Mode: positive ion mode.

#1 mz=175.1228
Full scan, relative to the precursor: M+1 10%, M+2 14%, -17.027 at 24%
53.9061 | 2%; 59.0499 | 2%; 69.0109 | 2%; 90.0914 | 2%; 105.0699 | 2% = C8H9+; 119.0857 | 5% = C9H11+; 123.8411 | 2%; 133.1011 | 4% = C10H13+; 146.0832 | 2% = C9H10N2+•; 160.0992 | 4% = C10H12N2+•; 175.1229 | 100% = C11H15N2+ precursor
Result: Ion formula probably C11H15N2+. A better scan would help confirm this. Retention time: 1.4 min. Collision energy 35.

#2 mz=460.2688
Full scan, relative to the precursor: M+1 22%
69.0342 | 3%; 99.0445 | 9% = C5H7O2+; 107.0859 | 9% = C8H11+; 114.1485 | 2%; 119.0857 | 100% = C9H11+; 129.0552 | 4% = C6H9O3+; 135.0804 | 26% = C9H11O+; 215.1549 | 29%; 246.7849 | 3%; 281.1382 | 6% = C15H21O5+; 379.7794 | 3%; 415.2111 | 10% = C24H31O6+
Result: Ion formula probably C26H38NO6+. A better scan would help confirm this. Retention time: 1.4 min. Collision energy 35.

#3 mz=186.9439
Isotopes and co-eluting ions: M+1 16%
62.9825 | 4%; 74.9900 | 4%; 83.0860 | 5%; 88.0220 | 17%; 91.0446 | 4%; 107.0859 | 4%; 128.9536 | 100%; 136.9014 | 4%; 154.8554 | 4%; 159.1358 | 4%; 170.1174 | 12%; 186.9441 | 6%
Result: Likely inorganic or metal-containing ion. Retention time: 1.0 min. Collision energy 35.

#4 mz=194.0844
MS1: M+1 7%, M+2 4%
58.0658 | 2%; 59.0498 | 3%; 71.0736 | 7%; 72.0814 | 68% = C4H10N+; 123.0112 | 23% = C3H7O3S+; 135.0440 | 10%; 138.0914 | 1%; 141.0217 | 4%; 147.0803 | 15%; 194.0845 | 100% = C7H16NO3S+ precursor
Result: Ion formula probably C7H16NO3S+. Retention time: 1.2 min. Collision energy 35.

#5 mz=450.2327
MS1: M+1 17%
55.0550 | 3%; 83.0498 | 8% = C5H7O+; 99.0444 | 4%; 101.0600 | 2%; 111.0443 | 13% = C6H7O2+; 113.0600 | 6% = C6H9O2+; 127.0755 | 6% = C7H11O2+; 129.0546 | 6% = C6H9O3+; 155.0702 | 92% = C8H11O3+; 173.0808 | 18% = C8H13O4+; 217.1068 | 13% = C10H17O5+; 389.1807 | 8% = C18H29O9+; 433.2064 | 100% = C20H33O10+; 450.2339 | 3% = C20H36NO10+ precursor
Result: Likely 1,4,7,14,17,20-hexaoxacyclohexacosane-8,13,21,26-tetrone, O=C1CCCCC(=O)OCCOCCOC(=O)CCCCC(=O)OCCOCCO1 (C20H32O10, [M+NH4]+). Retention time: 1.4 min. Collision energy 35.
Possible structures for C20H32O10 [M+NH4]+ (probability): 1,4,7,14,17,20-hexaoxacyclohexacosane-8,13,21,26-tetrone, O=C1CCCCC(=O)OCCOCCOC(=O)CCCCC(=O)OCCOCCO1 0.72; something else 0.28

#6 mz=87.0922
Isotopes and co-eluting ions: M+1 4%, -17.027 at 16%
53.0393 | 4%; 58.0659 | 2%; 70.0658 | 100% = C4H8N+; 87.0922 | 28% = C4H11N2+ precursor
Result: Likely formula C4H10N2 ([M+H]+, ion C4H11N2+). Retention time: 1.3 min. Collision energy 35.
Possible structures for C4H10N2 [M+H]+ (probability): 2-methylprop-1-ene-1,1-diamine, CC(C)=C(N)N 0.11; 1-imino-2-methylpropan-2-amine, CC(C)(N)C=N 0.04; but-3-ene-1,1-diamine, C=CCC(N)N 0.04; 2-(methylideneamino)propan-2-amine, C=NC(C)(C)N 0.04; pyrrolidin-3-amine, NC1CCNC1 0.03; something else 0.74

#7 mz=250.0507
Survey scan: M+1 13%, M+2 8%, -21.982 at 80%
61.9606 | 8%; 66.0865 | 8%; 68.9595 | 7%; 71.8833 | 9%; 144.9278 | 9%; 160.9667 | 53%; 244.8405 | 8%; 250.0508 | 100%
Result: Likely inorganic or metal-containing ion. Retention time: 1.1 min. Collision energy 35.

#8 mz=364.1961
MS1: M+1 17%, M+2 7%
55.0186 | 4% = C3H3O+; 99.0444 | 100% = C5H7O2+; 217.8968 | 3%
Result: Likely C=CC(=O)OCCOCCOCCOCCOCCOC(=O)C=C (C16H26O8, [M+NH4]+). Likely class: Carboxylic acids and derivatives. Retention time: 1.4 min. Collision energy 35.
Possible structures for C16H26O8 [M+NH4]+ (probability): C=CC(=O)OCCOCCOCCOCCOCCOC(=O)C=C 0.70; C=COCOCCOC(=O)CCCCOCOCCOC(=O)C=C 0.03; C=CC(=O)OCCOC1(OC(=O)OC(C)(C)C(C)(C)CC)COO1 0.03; something else 0.24

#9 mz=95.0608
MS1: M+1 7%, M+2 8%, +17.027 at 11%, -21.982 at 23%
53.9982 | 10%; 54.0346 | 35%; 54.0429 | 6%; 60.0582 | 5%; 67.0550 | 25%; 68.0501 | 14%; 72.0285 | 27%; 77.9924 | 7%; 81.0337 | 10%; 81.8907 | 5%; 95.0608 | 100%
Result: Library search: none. No confident formula. Mass differences fit HCN to 68.0501. Low-mass fragments fit 68.0501 C4H6N+. Retention time: 1.5 min. Collision energy 35.

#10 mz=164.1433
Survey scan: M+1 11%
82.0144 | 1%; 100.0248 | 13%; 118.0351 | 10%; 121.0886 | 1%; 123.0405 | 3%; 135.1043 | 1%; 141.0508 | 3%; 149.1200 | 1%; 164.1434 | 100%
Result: Ion formula probably C11H18N+. This spectrum alone may not be enough to confirm it. Retention time: 1.0 min. Collision energy 35.

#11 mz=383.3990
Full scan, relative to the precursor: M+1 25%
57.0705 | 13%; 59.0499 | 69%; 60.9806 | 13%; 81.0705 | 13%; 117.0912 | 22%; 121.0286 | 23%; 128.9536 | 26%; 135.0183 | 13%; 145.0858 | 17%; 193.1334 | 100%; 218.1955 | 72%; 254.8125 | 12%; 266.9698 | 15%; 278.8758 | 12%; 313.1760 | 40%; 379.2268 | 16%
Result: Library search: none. No confident formula. Low-mass fragments fit 145.0858 C7H13O3+, 117.0912 C6H13O2+, 81.0705 C6H9+, 57.0705 C4H9+. Retention time: 1.3 min. Collision energy 35.

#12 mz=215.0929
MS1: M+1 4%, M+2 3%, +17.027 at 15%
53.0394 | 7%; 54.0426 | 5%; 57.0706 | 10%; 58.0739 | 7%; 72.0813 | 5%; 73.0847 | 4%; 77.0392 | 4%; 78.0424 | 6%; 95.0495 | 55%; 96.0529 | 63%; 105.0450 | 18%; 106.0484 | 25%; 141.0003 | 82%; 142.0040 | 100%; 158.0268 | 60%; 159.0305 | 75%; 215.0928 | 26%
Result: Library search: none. No confident formula. Mass differences fit C4H8 to 159.0305. Low-mass fragments fit 105.0450 C6H5N2+, 95.0495 C6H7O+. Retention time: 1.3 min. Collision energy 35.

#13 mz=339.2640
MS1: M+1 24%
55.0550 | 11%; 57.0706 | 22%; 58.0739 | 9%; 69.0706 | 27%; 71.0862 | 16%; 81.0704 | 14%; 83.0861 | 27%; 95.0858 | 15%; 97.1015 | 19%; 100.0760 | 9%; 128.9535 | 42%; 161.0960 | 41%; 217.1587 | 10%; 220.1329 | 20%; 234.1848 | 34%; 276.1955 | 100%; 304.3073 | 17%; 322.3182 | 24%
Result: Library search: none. No confident formula. Low-mass fragments fit 161.0960 C11H13O+, 100.0760 C5H10NO+, 97.1015 C7H13+, 95.0858 C7H11+, 83.0861 C6H11+, 81.0704 C6H9+, 71.0862 C5H11+. Retention time: 1.0 min. Collision energy 35.

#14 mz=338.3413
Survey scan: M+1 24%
55.0550 | 10% = C4H7+; 57.0706 | 20% = C4H9+; 69.0706 | 35% = C5H9+; 71.0862 | 18% = C5H11+; 81.0705 | 16% = C6H9+; 83.0861 | 38% = C6H11+; 85.1017 | 10% = C6H13+; 95.0859 | 18% = C7H11+; 97.0651 | 9% = C6H9O+; 97.1016 | 30% = C7H13+; 109.1015 | 11% = C8H13+; 111.1172 | 12% = C8H15+; 121.1014 | 14% = C9H13+; 128.9535 | 9%; 135.1168 | 11% = C10H15+; 303.3042 | 16%; 321.3151 | 22% = C22H41O+; 338.3413 | 100% = C22H44NO+ precursor
Result: Likely formula C22H43NO ([M+H]+, ion C22H44NO+). Likely class: Fatty Acyls. Retention time: 1.1 min. Collision energy 35.

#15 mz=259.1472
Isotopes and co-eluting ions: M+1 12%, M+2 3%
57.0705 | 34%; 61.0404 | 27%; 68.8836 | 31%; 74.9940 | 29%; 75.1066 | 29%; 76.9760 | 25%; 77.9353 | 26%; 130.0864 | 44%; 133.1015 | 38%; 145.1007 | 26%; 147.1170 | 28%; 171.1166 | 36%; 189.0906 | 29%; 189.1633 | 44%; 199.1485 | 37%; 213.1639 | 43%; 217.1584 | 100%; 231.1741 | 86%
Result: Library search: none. No confident formula. Low-mass fragments fit 133.1015 C10H13+, 130.0864 C6H12NO2+, 57.0705 C4H9+. Retention time: 1.1 min. Collision energy 35.

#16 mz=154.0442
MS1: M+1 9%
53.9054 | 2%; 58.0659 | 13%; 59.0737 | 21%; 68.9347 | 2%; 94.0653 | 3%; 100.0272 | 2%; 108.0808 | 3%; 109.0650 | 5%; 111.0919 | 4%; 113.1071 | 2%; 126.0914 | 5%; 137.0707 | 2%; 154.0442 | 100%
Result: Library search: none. No confident formula. Low-mass fragments fit 109.0650 C7H9O+, 94.0653 C6H8N+. Retention time: 1.1 min. Collision energy 35.

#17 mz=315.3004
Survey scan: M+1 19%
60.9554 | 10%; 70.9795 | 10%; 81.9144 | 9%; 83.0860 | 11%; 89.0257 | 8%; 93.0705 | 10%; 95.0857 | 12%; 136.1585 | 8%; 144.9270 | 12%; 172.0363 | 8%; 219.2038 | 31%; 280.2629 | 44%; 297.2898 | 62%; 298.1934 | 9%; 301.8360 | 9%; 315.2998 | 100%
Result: Ion formula probably C18H39N2O2+. Retention time: 1.0 min. Collision energy 35.

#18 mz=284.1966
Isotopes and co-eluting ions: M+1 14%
50.9699 | 8%; 123.0866 | 7%; 135.9259 | 7%; 168.0544 | 7%; 193.1339 | 27% = C11H17N2O+; 217.2269 | 48%; 221.1285 | 10% = C12H17N2O2+; 239.1388 | 100% = C12H19N2O3+; 267.1702 | 13% = C14H23N2O3+; 284.1994 | 10% = C14H26N3O3+ precursor
Result: Ion formula probably C14H26N3O3+. Retention time: 1.1 min. Collision energy 35.

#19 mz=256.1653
57.0706 | 61% = C4H9+; 68.9701 | 44%; 69.0080 | 32% = C2HN2O+; 69.0707 | 69% = C5H9+; 83.0861 | 33% = C6H11+; 88.0763 | 96% = C4H10NO+; 143.0559 | 42%; 193.1333 | 39% = C11H17N2O+; 212.0332 | 100%; 223.2377 | 41%
Result: Ion formula probably C12H22N3O3+. A better scan would help confirm this. The spectrum may be mixed. Retention time: 1.1 min. Collision energy 35.

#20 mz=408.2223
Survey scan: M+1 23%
55.0186 | 4% = C3H3O+; 99.0445 | 100% = C5H7O2+; 215.1566 | 7%; 408.2234 | 2% = C18H34NO9+ precursor
Result: Tentatively C=CC(=O)OCCOCCOCCOCCOCCOCCOC(=O)C=C (C18H30O9, [M+NH4]+). Retention time: 1.3 min. Collision energy 35.
Possible structures for C18H30O9 [M+NH4]+ (probability): C=CC(=O)OCCOCCOCCOCCOCCOCCOC(=O)C=C 0.63; C=CC(=O)OC(C)OCCOCCOCCOCCOC(C)OC(=O)C=C 0.05; something else 0.32

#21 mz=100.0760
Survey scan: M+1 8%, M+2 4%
55.0186 | 1% = C3H3O+; 55.0550 | 1% = C4H7+; 57.0454 | 1%; 58.0294 | 2% = C2H4NO+; 58.0659 | 1% = C3H8N+; 69.0343 | 2% = C4H5O+; 69.9900 | 1%; 72.0451 | 9% = C3H6NO+; 72.0815 | 1% = C4H10N+; 82.0657 | 3% = C5H8N+; 83.0496 | 2% = C5H7O+; 83.0862 | 3%; 98.0604 | 1%; 100.0761 | 100% = C5H10NO+ precursor
Result: Likely formula C5H9NO ([M+H]+, ion C5H10NO+). Retention time: 1.3 min. Collision energy 35.
Possible structures for C5H9NO [M+H]+ (probability): Butyl isocyanate, CCCCN=C=O 0.16; 4-ethylazetidin-2-one, CCC1CC(=O)N1 0.07; something else 0.77

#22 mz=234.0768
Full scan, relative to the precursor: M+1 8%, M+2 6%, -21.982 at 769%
57.0706 | 1%; 112.0735 | 13% = C4H11NNaO+; 128.9536 | 2%; 144.9930 | 67% = C3H6NaO3S+; 163.0036 | 3% = C3H8NaO4S+; 178.1224 | 7%; 186.0195 | 3%; 187.8829 | 7%; 210.8987 | 6%; 218.1535 | 2%; 220.1391 | 2%; 220.1515 | 2%; 234.0770 | 100% = C7H17NNaO4S+ precursor
Result: Tentatively C[N+](C)(CCO)CCCS(=O)(=O)[O-] (C7H17NO4S, [M+Na]+). Likely class: Organic sulfonic acids and derivatives. Retention time: 1.1 min. Collision energy 35.
Possible structures for C7H17NO4S [M+Na]+ (probability): C[N+](C)(CCO)CCCS(=O)(=O)[O-] 0.54; something else 0.46

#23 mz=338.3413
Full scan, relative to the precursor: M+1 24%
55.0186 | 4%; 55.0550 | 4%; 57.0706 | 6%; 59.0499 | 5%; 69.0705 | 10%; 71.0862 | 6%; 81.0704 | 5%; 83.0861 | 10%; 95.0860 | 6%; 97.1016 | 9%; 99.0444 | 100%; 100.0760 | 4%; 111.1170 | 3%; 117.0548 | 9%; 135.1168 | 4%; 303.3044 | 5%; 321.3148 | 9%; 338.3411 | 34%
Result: The ion is C22H44NO+. Much of the strong signal is not assigned to this ion. Retention time: 1.5 min. Collision energy 35.

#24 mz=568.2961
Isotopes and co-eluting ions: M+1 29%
55.0186 | 5% = C3H3O+; 99.0445 | 100% = C5H7O2+; 347.1697 | 2%
Result: Likely formula C25H42O13 ([M+NH4]+, ion C25H46NO13+). Retention time: 1.4 min. Collision energy 35.

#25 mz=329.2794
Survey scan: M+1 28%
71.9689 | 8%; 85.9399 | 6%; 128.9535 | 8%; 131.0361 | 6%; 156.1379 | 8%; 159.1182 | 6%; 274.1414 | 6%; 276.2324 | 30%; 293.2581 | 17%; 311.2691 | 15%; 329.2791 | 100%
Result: The ion is C18H37N2O3+. Retention time: 1.2 min. Collision energy 35.

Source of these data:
MS platform: Q Exactive
Study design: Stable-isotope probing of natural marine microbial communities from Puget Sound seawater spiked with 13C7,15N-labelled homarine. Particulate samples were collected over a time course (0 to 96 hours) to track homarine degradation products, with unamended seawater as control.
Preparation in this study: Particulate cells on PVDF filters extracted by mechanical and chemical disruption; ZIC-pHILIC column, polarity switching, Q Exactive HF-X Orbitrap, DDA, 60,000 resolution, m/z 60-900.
Sample metadata: time: 48 hours; treatment: 13C7,15N-labelled homarine; latitude and longitude as deposited: 48.15 N, 123.01 W; dose: 90 nM; material: marine particulate matter on filter; setting: Puget Sound seawater, 8 m depth, summer; method: HILIC positive mode DDA
Data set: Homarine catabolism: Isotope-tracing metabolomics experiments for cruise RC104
